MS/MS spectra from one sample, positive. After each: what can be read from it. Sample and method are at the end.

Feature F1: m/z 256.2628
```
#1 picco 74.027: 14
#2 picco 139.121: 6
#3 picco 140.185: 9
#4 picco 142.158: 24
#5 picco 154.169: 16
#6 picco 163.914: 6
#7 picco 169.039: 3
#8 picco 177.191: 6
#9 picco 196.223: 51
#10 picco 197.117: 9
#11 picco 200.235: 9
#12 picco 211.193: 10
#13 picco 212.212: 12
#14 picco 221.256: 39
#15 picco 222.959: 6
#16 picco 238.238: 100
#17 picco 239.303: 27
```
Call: Ion formula probably C16H34NO+. Some main peaks are unassigned, so the spectrum may be mixed. It comes off at 1471 s.

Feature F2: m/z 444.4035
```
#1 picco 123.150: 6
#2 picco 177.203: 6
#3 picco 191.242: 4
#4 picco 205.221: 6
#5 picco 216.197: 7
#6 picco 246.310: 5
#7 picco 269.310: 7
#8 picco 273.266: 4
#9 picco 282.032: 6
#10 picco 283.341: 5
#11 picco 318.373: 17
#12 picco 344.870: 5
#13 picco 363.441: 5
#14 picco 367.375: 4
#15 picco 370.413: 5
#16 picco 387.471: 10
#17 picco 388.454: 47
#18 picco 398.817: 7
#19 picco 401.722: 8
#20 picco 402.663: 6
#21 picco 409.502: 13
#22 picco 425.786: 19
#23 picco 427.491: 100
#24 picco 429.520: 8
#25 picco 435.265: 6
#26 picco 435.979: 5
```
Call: Ion formula probably C26H54NO4+. A better scan would help confirm this. Some main peaks are unassigned, so the spectrum may be mixed. It comes off at 1490 s.

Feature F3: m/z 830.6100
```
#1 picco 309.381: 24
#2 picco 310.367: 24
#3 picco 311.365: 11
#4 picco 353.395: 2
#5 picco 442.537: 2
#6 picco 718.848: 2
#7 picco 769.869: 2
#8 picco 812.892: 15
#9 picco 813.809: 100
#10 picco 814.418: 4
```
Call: Ion formula probably C42H86NO14+. The selected precursor is its M+2 isotope peak. It comes off at 1468 s.

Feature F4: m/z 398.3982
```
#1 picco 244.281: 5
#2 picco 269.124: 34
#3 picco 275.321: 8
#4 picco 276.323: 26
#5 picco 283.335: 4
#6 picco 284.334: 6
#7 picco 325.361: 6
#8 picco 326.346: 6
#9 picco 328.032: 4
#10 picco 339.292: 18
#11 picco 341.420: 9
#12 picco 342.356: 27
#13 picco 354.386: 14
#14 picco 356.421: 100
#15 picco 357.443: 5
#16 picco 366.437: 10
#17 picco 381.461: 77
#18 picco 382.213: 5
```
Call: Ion formula probably C25H52NO2+. A better scan would help confirm this. Some main peaks are unassigned, so the spectrum may be mixed. It comes off at 1481 s.

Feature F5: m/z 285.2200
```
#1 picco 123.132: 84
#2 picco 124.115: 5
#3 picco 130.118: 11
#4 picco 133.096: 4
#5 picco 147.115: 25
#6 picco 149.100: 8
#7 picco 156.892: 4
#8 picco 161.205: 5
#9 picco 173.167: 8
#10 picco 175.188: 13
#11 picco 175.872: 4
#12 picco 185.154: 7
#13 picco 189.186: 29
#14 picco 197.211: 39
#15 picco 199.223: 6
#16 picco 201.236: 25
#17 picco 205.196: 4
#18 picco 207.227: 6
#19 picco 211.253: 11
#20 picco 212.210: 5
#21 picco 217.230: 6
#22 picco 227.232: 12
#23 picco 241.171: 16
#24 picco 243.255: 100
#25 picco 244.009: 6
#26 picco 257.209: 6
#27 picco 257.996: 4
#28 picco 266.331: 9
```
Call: Ion formula C20H29O+; adduct and structure open. A better scan would help confirm this. Some main peaks are unassigned, so the spectrum may be mixed. It comes off at 1483 s.

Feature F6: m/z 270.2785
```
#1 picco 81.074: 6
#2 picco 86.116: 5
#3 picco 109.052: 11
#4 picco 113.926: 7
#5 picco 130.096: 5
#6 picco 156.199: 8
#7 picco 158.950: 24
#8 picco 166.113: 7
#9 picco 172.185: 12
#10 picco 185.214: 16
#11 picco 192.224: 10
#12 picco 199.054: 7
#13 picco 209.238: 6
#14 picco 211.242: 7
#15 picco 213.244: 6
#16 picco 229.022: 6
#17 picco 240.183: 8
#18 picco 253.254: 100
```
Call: Ion formula probably C17H36NO+. It comes off at 1476 s.

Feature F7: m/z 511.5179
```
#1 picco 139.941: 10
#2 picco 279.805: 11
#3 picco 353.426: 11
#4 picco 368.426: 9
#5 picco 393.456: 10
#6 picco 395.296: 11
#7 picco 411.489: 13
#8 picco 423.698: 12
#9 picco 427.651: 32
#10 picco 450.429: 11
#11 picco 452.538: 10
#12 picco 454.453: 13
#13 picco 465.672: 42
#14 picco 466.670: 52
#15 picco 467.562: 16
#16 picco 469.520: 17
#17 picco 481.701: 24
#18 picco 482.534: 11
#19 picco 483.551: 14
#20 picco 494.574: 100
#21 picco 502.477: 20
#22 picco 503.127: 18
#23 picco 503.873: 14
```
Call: Ion formula probably C32H67N2O2+. A better scan would help confirm this. It comes off at 1484 s.

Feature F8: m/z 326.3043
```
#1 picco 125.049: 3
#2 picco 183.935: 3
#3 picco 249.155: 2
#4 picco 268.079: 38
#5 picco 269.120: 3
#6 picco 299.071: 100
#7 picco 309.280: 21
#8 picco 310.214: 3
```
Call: Ion formula C20H40NO2+; adduct and structure open. Some main peaks are unassigned, so the spectrum may be mixed. It comes off at 1493 s.

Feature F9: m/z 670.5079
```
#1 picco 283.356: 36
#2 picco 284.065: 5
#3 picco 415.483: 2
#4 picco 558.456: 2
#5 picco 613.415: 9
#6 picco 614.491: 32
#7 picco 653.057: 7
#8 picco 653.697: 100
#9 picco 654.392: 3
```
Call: Likely inorganic or metal-containing ion. It comes off at 1480 s.

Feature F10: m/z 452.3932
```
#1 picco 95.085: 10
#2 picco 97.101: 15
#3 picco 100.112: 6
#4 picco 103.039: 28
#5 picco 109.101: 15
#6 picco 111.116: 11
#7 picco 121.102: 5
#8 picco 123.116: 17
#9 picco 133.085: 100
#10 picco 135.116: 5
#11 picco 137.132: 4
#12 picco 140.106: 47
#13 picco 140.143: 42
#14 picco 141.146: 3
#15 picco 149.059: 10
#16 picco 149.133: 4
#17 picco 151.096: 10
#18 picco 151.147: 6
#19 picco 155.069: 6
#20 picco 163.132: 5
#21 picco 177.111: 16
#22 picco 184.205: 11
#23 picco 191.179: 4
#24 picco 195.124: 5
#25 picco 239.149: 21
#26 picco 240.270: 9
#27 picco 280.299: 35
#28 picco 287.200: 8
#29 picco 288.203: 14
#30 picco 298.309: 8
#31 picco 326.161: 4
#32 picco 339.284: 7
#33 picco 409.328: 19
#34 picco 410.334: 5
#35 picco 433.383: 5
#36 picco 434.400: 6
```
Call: Ion formula probably C24H54NO6+. It comes off at 1488 s.
Peak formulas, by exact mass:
95.085 C7H11+
97.101 C7H13+
103.039 C4H7O3+
109.101 C8H13+
111.116 C8H15+
121.102 C9H13+
123.116 C9H15+
135.116 C10H15+
137.132 C10H17+
151.096 C6H15O4+
151.147 C11H19+
155.069 C8H11O3+
163.132 C8H19O3+
184.205 C12H26N+
191.179 C14H23+
195.124 C8H19O5+
239.149 C10H23O6+
240.270 C16H34N+

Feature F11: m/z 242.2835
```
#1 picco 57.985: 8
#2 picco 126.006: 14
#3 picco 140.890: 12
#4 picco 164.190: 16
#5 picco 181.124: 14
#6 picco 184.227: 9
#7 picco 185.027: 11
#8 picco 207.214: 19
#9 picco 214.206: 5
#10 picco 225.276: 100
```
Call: Ion formula probably C16H36N+. It comes off at 1464 s.

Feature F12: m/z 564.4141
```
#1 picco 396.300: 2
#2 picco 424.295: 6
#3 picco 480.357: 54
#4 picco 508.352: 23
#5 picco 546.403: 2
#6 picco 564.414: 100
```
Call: Ion formula probably C35H54N3O3+. It comes off at 1463 s.
Peak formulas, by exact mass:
424.295 C26H38N3O2+
480.357 C30H46N3O2+ (C5H8O lost)
508.352 C31H46N3O3+ (C4H8 lost)
564.414 C35H54N3O3+ (precursor)

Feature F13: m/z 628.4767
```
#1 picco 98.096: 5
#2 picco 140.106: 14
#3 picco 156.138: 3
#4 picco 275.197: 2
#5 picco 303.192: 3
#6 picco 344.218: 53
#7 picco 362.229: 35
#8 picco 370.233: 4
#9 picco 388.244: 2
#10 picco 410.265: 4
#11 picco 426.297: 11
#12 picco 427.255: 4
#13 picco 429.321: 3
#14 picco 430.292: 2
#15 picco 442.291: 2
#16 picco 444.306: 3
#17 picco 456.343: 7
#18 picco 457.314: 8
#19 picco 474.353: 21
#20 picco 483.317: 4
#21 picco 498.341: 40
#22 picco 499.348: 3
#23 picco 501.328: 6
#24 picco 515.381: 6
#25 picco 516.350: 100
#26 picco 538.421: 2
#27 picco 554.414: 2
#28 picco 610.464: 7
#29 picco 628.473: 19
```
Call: Candidate ion formulas, none certain: C35H66NO8+, score 0.75. Top candidate: [M+H]+ of C35H65NO8. Assuming C35H66NO8+: assigned ions: 610.464 C35H64NO7+, 516.350 C27H50NO8+, 498.341 C27H48NO7+, 457.314 C25H45O7+, 140.106 C8H14NO+, 98.096 C6H12N+. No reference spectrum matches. It comes off at 1468 s.

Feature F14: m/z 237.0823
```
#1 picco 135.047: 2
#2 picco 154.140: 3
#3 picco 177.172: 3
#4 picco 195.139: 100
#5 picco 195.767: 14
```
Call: Likely calcium adduct ion: CaC8H21O3S+. A better scan would help confirm this. It comes off at 1491 s.

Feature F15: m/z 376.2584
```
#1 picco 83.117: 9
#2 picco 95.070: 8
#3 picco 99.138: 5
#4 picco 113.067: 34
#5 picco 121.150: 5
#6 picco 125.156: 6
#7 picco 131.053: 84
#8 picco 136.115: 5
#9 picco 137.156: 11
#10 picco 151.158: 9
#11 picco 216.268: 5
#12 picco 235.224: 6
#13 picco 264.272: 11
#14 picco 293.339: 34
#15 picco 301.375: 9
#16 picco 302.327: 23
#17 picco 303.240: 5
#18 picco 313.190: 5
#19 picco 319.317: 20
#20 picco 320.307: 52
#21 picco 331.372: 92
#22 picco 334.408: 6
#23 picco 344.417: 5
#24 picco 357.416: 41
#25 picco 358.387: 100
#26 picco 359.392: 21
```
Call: Ion formula probably C21H34N3O3+. A better scan would help confirm this. It comes off at 1467 s.

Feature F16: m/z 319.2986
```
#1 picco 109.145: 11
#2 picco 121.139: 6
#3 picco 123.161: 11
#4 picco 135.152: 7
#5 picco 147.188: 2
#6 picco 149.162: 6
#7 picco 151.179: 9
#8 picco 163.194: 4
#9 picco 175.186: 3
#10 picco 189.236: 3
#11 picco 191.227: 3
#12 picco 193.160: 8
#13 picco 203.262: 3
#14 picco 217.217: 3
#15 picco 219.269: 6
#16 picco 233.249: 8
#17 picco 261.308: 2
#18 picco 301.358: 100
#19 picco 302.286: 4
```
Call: Ion formula C22H39O+; adduct and structure open. A better scan would help confirm this. Some main peaks are unassigned, so the spectrum may be mixed. It comes off at 1498 s.

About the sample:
Organism or sample type: Homo sapiens
Acquired on: LTQ Orbitrap Velos
Preparation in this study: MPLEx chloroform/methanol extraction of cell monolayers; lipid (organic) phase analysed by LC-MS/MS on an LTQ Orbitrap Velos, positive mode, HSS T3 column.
Sample: method: lipidomics LC-MS/MS positive mode, HSS T3 column, LTQ Orbitrap Velos; material: primary human airway epithelial cells; time: 24 h; treatment: icMERS-CoV infection
Study: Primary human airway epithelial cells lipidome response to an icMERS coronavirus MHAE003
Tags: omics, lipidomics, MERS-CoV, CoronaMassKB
